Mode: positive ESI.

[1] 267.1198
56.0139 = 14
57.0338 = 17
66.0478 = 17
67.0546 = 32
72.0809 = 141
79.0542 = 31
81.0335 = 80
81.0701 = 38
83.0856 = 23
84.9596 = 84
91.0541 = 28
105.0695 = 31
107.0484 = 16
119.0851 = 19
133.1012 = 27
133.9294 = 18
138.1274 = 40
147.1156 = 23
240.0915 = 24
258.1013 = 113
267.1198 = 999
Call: By mass alone: 105.0695 C8H9+, 91.0541 C7H7+, 83.0856 C6H11+, 81.0701 C6H9+, 81.0335 C5H5O+, 79.0542 C6H7+, 72.0809 C4H10N+, 67.0546 C5H7+, 57.0338 C3H5O+. RT 201 s.

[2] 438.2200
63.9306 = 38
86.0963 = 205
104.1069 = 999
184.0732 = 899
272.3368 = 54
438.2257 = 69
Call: By mass alone: 104.1069 C5H14NO+, 86.0963 C5H12N+. RT 200 s.

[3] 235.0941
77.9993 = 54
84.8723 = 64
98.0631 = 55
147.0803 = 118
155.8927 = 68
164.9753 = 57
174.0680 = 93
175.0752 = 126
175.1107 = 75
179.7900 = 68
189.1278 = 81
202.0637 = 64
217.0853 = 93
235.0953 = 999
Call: Tentative composition C11H16NaO4+. This scan alone may not settle the call. RT 189 s.

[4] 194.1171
58.0655 = 181 "C3H8N+"
81.0337 = 52 "C5H5O+"
91.0539 = 12
107.0488 = 31 "C7H7O+"
107.0856 = 14
121.0648 = 45 "C8H9O+"
135.0438 = 583 "C8H7O2+"
135.0799 = 85 "C9H11O+"
136.0474 = 13
194.1172 = 999 "precursor"
Call: Tentatively (4-carboxyphenyl)methyl-trimethylazanium, C[N+](C)(C)Cc1ccc(C(=O)O)cc1 (C11H16NO2, [M]+). (p = 0.55). RT 197 s.
Ranked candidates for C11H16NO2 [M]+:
  (4-carboxyphenyl)methyl-trimethylazanium, C[N+](C)(C)Cc1ccc(C(=O)O)cc1 (0.55)
  (3-carboxyphenyl)methyl-trimethylazanium, C[N+](C)(C)Cc1cccc(C(=O)O)c1 (0.06)
  other (0.39)

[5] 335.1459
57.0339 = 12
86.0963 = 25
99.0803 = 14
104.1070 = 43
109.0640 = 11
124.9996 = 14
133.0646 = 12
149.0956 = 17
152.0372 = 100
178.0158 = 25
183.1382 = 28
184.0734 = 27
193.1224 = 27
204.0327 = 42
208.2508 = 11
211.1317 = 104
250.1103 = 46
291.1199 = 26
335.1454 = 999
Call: By mass alone: 104.1070 C5H14NO+, 99.0803 C6H11O+, 86.0963 C5H12N+, 57.0339 C3H5O+. RT 201 s.

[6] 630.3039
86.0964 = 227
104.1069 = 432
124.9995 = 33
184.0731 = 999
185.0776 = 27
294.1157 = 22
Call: By mass alone: 104.1069 C5H14NO+, 86.0964 C5H12N+. RT 200 s.

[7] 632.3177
60.0811 = 51 "C3H10N+"
86.0963 = 211 "C5H12N+"
104.1067 = 898 "C5H14NO+"
124.9994 = 77 "C2H6O4P+"
184.0728 = 999 "C5H15NO4P+"
395.0841 = 40
Call: Tentative composition C30H51NO11P+. This ion alone may not settle the call. (p = 0.53). RT 197 s.

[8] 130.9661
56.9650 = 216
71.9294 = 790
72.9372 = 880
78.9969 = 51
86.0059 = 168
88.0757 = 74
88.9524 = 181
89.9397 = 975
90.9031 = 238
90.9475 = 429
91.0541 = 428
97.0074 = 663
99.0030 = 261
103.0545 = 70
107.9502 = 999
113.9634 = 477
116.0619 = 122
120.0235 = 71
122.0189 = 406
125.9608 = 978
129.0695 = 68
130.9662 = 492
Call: Probably not a sample metabolite as such: iron adduct ion, FeC2H5NO2+. (p = 0.97). RT 194 s.

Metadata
Organism or sample type: Mus musculus
MS platform: Q Exactive
Preparation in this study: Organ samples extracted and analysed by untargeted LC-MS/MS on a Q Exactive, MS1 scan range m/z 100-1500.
Sample metadata: sex: female
Study: ABX 3D Mouse Plates 22-28
Keywords: 3DMouse
